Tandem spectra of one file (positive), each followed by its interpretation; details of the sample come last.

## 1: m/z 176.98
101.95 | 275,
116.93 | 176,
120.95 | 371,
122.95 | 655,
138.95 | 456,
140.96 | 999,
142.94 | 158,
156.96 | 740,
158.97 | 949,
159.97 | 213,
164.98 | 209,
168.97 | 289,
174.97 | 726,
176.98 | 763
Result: Likely inorganic or metal-containing ion. Confidence 0.80. Retention 63 s.

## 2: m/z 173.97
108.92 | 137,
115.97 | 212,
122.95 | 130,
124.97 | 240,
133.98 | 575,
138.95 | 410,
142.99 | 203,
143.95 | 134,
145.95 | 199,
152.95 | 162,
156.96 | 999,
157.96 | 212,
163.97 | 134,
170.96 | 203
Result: Likely inorganic or metal-containing ion. A better scan would help confirm this. Confidence 0.76. Retention 89 s.

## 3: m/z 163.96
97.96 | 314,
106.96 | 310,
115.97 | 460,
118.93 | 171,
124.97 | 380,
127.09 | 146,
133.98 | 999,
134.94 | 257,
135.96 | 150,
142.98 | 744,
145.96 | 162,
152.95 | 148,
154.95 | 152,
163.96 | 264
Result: Likely inorganic or metal-containing ion. A better scan would help confirm this. Confidence 0.70. Retention 84 s.

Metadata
Organism or sample type: Acropora yongei
Instrument: maXis
Study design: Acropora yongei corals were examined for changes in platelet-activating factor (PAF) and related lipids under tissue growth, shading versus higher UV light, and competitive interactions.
This injection: method: C18 UPLC, positive ESI, maXis Q-TOF; extract: 70% methanol; material: coral tissue extract
Data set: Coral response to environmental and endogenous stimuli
